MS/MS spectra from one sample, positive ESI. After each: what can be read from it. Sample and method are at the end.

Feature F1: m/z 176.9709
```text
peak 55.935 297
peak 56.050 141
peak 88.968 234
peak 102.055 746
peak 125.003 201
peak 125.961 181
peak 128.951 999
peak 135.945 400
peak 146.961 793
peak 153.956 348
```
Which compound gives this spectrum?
Likely inorganic or metal-containing ion. Confidence 0.80. tR 80 s.

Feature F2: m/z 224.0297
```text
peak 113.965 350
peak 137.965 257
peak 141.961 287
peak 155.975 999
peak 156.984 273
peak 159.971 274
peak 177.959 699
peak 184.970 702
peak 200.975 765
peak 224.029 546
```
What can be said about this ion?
Likely inorganic or metal-containing ion. Confidence 0.80. tR 81 s.

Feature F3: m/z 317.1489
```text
peak 212.107 876 (C14H14NO+)
peak 239.117 444 (C15H15N2O+)
peak 240.101 999 (C15H14NO2+)
peak 241.109 192 (C15H15NO2+•)
peak 244.136 175
peak 254.121 212
peak 272.131 140
peak 282.111 341 (C17H16NO3+)
peak 299.143 152
peak 317.149 375 (precursor)
```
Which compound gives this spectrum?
Best ion formula, uncertain: C17H21N2O4+. Confidence 0.66. tR 82 s.

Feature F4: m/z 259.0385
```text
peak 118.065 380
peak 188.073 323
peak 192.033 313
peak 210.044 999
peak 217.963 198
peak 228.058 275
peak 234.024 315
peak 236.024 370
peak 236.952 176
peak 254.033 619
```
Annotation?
Reads as iron adduct ion (FeC11H16O2Na+). Confidence 0.80. tR 82 s.

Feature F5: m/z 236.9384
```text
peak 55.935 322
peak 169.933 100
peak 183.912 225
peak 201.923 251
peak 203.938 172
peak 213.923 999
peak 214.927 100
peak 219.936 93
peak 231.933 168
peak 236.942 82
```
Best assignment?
Likely inorganic or metal-containing ion. Confidence 0.80. tR 85 s.

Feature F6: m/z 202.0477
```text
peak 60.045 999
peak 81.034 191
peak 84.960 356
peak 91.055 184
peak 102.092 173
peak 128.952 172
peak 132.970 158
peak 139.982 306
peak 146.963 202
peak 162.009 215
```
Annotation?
The ion is C9H9NNaO3+. This ion alone may not settle the call. tR 86 s.

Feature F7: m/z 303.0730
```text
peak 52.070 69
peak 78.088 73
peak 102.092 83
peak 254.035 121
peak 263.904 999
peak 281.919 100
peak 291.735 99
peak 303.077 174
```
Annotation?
Best ion formula, uncertain: C13H16KN2O4+. This ion alone may not settle the call. Much of the strong signal is not assigned to this ion. tR 87 s.

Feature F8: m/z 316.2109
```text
peak 62.060 68 (C2H8NO+)
peak 81.070 57 (C6H9+)
peak 102.091 999 (C5H12NO+)
peak 103.094 65
peak 123.117 219 (C9H15+)
peak 212.107 131
peak 239.118 63
peak 240.101 142
peak 282.112 59
peak 316.211 432 (precursor)
```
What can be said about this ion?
Likely formula C16H29NO5 ([M+H]+, ion C16H30NO5+). Confidence 0.88. tR 87 s.
Candidates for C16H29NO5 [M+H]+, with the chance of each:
  COC(=O)CCC(=O)OCCN1C(C)(C)CC(O)CC1(C)C (11%)
  CC1(C)CC(OC(=O)CCCC(=O)O)CC(C)(C)N1CCO (in silico) (3%)
  COC(=O)CCC(=O)OC1CC(C)(C)N(CCO)C(C)(C)C1 (in silico) (3%)
  not listed (83%)

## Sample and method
Sample origin: Homo sapiens
MS platform: Q Exactive
Preparation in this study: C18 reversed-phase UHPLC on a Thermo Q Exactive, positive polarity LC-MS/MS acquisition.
Method: C18 RP-UHPLC, positive mode, Q Exactive
Material: blood plasma
Dataset: ONR HumanStudy
Tags: Sleep
